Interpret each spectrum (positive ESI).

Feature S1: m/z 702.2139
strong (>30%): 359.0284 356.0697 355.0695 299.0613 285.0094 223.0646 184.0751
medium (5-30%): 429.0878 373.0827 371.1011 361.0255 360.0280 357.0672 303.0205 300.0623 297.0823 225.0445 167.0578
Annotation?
Reads as siloxane background ion. Retention time: 518 s.

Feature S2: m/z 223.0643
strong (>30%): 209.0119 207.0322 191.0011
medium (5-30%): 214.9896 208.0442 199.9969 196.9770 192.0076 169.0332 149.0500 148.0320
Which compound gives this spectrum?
Reads as metal adduct ion. Retention time: 341 s.

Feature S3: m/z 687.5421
strong (>30%): 206.1904 [C14H24N+]
medium (5-30%): 529.5219 528.5143 234.2249 207.1908 184.0759 [C12H10NO+]
weak (<5%): 364.3579 235.2302 189.1656
Annotation?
Probably PE-Cer 36:2;O2, C38H75N2O6P, as [M+H]+. Retention time: 487 s.

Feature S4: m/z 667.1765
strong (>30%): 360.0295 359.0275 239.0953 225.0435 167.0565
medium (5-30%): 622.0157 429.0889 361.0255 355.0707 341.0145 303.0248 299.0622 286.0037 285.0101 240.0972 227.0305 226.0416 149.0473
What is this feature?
Reads as siloxane background ion. Retention time: 519 s.

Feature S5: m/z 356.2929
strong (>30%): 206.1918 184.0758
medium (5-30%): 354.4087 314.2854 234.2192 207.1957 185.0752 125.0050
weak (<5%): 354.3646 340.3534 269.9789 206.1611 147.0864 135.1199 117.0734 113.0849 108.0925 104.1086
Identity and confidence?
Formula candidates: C24H38NO+ (score 0.41, explains 37%). Retention time: 448 s.

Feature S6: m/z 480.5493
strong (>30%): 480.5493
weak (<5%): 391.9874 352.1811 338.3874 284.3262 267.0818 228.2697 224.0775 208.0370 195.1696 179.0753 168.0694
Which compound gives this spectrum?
Best ion formula, uncertain: C33H70N+. Retention time: 454 s.

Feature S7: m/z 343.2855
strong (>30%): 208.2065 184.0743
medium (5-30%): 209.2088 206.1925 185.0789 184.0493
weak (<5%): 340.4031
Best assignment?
Formula candidates: C21H35N4+ (score 0.10, explains 51%). Retention time: 474 s.

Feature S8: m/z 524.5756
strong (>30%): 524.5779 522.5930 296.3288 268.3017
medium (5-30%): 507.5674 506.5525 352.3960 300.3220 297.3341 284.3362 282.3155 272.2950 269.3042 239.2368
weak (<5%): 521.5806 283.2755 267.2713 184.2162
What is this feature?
Ion C35H74NO+, likely [M+H]+ of C35H73NO; structure open. Retention time: 524 s.

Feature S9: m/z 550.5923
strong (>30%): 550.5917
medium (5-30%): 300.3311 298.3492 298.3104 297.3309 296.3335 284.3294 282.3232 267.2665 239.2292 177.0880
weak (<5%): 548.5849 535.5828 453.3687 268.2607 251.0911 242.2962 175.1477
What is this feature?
Best ion formula, uncertain: C37H76NO+. Retention time: 481 s.

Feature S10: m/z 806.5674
strong (>30%): 621.4869 184.0753 146.9845 [C4H4O4P+]
medium (5-30%): 806.5686 [C46H81NO8P+ (precursor)] 804.5570 748.4981 [C42H71NO8P+ (C4H10 lost)] 747.4937 746.4823 745.4756 624.5009 623.4959 622.4858 602.5208 [C38H68NO4+] 601.5087 599.4986 465.2402 [C25H38O6P+] 185.0796 164.9936
Best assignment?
Ion C46H81NO8P+, likely [M+H]+ of C46H80NO8P; structure open. Class: Glycerophospholipids. A better scan would help confirm this. Retention time: 486 s.

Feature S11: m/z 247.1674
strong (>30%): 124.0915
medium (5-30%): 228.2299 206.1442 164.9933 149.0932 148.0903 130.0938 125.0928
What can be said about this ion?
Best ion formula, uncertain: C12H19N6+. The call may need more than this one scan. Some main peaks are unassigned, so the spectrum may be mixed. Retention time: 474 s.

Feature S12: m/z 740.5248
strong (>30%): 603.5326 [C37H72NaO4+ (C2H4NO4P lost)]
medium (5-30%): 604.5416 600.4865 599.5025 [C37H68NaO4+ (C2H8NO4P lost)] 556.4597 339.2895 337.2733 308.2914 265.2544 [C18H33O+] 184.0743 123.1200 121.1064 107.0910
weak (<5%): 601.5090 556.5193 195.0222 149.1188 [C7H17O3+] 109.1040
What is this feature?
Best ion formula, uncertain: C39H76NNaO8P+. Class: Glycerophospholipids. This ion alone may not settle the call. Retention time: 416 s.

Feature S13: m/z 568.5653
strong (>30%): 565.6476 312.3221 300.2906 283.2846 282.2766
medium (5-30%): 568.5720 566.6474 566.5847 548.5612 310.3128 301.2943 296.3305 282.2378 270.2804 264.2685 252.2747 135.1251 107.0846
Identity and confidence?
Ion C36H74NO3+, likely [M+H]+ of C36H73NO3; structure open. Retention time: 496 s.

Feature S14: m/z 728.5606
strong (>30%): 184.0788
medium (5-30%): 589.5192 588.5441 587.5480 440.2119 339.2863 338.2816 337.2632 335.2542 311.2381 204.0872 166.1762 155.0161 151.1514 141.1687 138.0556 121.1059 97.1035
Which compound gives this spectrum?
Best ion formula, uncertain: C41H79NO7P+. Some main peaks are unassigned, so the spectrum may be mixed. Retention time: 420 s.

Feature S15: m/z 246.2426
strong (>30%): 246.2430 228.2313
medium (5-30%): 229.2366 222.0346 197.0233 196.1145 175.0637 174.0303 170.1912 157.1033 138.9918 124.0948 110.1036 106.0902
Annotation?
Ion C14H32NO2+, likely [M+H]+ of C14H31NO2; structure open. Retention time: 257 s.

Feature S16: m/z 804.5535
strong (>30%): 621.4942 184.0759 [C12H10NO+] 146.9848 [C4H4O4P+]
medium (5-30%): 804.5568 [C46H79NO8P+ (precursor)] 748.5015 747.4926 [C42H70NO8P+•] 746.4745 [C42H69NO8P+ (C4H10 lost)] 745.4802 [C43H70O8P+ (C3H9N lost)] 624.5026 623.5002 622.4859 601.5143 600.5026 [C38H66NO4+] 599.5078 [C39H67O4+] 283.9921 164.9909
weak (<5%): 465.2362 147.9928
What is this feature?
A weak lead: PC 38:7, C46H78NO8P, [M+H]+. Retention time: 489 s.

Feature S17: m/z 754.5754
strong (>30%): 184.0755
medium (5-30%): 694.5294 614.5584 613.5522 570.5161 330.2656 [C18H36NO4+]
weak (<5%): 695.5240 694.4960 615.5670 611.5459 [C41H71O3+ (C2H10NO4P lost)] 571.5242 164.0082 146.9803 133.1042 99.1232 95.0919
What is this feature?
Best ion formula, uncertain: C43H81NO7P+. Class: Glycerophospholipids. Retention time: 522 s.

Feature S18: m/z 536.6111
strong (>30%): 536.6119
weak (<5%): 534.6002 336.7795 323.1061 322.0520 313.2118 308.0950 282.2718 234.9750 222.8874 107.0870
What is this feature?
Best ion formula, uncertain: C37H78N+. Retention time: 418 s.

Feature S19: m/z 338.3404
strong (>30%): 256.2645 [C16H34NO+ (C6H10 lost)]
medium (5-30%): 257.2655
weak (<5%): 336.1970 295.1689 214.1277
Best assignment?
Tentatively N-cyclohexylhexadecanamide, CCCCCCCCCCCCCCCC(=O)NC1CCCCC1 or a related isomer (C22H43NO, [M+H]+). A better scan would help confirm this. Retention time: 497 s.
Possible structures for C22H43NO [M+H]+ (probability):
N-cyclohexylhexadecanamide, CCCCCCCCCCCCCCCC(=O)NC1CCCCC1 (0.69)
something else (0.31)

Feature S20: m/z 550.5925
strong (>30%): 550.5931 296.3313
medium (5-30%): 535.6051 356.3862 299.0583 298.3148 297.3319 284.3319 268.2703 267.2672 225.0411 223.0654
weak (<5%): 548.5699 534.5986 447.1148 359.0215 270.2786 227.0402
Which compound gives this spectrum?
Best ion formula, uncertain: C37H76NO+. Retention time: 531 s.

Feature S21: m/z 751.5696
strong (>30%): 184.0758
medium (5-30%): 751.5681 692.4962 613.5517 609.5308 569.5109 568.5062 307.2977 185.0826 146.9827
weak (<5%): 693.4976 693.4402 587.5233 540.4828 [C36H62NO2+] 339.2849 206.1859 189.1681 164.1485
What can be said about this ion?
A weak lead: SM 38:4;O3, C43H81N2O7P, [M+H-H2O]+. Retention time: 460 s.

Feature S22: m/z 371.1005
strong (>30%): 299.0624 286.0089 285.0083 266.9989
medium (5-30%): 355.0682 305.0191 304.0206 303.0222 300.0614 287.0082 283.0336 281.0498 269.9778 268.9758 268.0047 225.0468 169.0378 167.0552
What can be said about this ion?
Reads as siloxane background ion. Retention time: 462 s.

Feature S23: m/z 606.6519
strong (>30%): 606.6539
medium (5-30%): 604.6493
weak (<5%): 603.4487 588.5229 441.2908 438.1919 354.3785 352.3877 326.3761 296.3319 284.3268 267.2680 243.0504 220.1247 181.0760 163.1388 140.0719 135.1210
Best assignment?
Best ion formula, uncertain: C41H84NO+. A better scan would help confirm this. Retention time: 527 s.

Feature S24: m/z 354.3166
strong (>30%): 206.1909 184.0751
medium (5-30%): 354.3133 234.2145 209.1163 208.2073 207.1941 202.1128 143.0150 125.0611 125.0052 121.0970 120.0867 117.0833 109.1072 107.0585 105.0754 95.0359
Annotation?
Low-mass fragments fit 125.0611 C7H9O2+, 121.0970 C4H13N2O2+. Retention time: 459 s.

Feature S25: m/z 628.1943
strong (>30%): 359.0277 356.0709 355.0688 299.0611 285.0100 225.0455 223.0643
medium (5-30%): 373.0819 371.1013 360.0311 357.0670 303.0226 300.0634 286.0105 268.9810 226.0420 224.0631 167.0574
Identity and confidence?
Reads as siloxane background ion. Retention time: 494 s.

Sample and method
Acquired on: impact
Study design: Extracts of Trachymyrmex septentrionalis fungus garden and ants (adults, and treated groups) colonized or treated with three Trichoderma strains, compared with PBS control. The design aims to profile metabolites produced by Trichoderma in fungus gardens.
Run type: blank
Dataset: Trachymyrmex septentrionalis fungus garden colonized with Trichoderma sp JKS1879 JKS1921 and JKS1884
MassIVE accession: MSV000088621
